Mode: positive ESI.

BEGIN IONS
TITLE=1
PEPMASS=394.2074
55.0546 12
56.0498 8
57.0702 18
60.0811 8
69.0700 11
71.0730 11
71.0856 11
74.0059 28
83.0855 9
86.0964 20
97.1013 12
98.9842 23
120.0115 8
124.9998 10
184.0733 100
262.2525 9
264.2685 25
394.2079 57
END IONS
Fragments with one fitting formula: 97.1013 C7H13+, 86.0964 C5H12N+, 71.0856 C5H11+, 57.0702 C4H9+, 55.0546 C4H7+. No formula scored well. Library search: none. Elutes at 13.0 min.

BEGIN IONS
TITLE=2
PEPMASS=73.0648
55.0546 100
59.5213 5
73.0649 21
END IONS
Mass differences fit H2O to 55.0546. Ion C4H9O+, likely [M+H]+ of C4H8O; structure open. Elutes at 13.0 min.
Chance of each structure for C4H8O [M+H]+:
Tetrahydrofuran, C1CCOC1, p=0.34
Butanone, CCC(C)=O, p=0.08
2-methylpropanal, CC(C)C=O, p=0.06
Cyclobutanol, OC1CCC1, p=0.03
other, p=0.49

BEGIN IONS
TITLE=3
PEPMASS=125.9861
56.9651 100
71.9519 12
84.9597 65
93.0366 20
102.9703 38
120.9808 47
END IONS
Reads as inorganic or metal-containing ion. Elutes at 12.9 min.

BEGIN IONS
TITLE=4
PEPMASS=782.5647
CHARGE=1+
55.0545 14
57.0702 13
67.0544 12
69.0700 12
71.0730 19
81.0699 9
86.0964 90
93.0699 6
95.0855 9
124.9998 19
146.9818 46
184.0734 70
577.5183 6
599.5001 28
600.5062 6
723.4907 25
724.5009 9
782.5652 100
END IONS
Mass differences fit C3H9N to 723.4907. Ion C42H82NNaO8P+, likely [M+Na]+ of C42H82NO8P; structure open. Likely class: Glycerophospholipids. Elutes at 12.9 min.

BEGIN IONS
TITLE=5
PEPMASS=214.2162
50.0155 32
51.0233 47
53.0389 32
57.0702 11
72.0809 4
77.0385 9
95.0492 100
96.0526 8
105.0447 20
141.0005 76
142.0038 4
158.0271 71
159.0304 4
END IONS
Tentative composition C13H28NO+. Elutes at 12.9 min.

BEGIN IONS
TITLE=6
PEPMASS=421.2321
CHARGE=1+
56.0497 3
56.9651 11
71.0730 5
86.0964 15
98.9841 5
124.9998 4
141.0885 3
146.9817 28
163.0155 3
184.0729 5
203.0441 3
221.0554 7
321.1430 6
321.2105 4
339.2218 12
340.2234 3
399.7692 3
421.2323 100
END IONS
Fragments with one fitting formula: 86.0964 C5H12N+, 56.0497 C3H6N+. No formula scored well. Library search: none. Elutes at 12.9 min.

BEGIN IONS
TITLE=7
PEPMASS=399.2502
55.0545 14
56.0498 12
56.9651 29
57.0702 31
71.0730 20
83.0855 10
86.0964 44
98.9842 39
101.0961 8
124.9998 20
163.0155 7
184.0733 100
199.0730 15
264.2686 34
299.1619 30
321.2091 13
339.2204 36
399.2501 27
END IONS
Fragments with one fitting formula: 86.0964 C5H12N+, 83.0855 C6H11+, 57.0702 C4H9+, 56.0498 C3H6N+, 55.0545 C4H7+. No formula scored well. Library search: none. Elutes at 12.9 min.

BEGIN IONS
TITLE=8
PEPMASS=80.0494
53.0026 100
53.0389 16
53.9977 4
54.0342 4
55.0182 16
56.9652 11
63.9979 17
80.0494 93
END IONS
Mass differences fit HCN to 53.0389. Tentative composition C5H6N+. The call may need more than this one scan. Much of the strong signal is not assigned to this ion. Elutes at 12.9 min.

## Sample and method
Organism or sample type: Homo sapiens
Mass spectrometer: Q Exactive
Study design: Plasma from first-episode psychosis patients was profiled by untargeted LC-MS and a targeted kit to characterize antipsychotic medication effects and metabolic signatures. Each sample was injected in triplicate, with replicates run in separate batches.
Material: plasma
Clinical group: first episode psychosis
Dataset: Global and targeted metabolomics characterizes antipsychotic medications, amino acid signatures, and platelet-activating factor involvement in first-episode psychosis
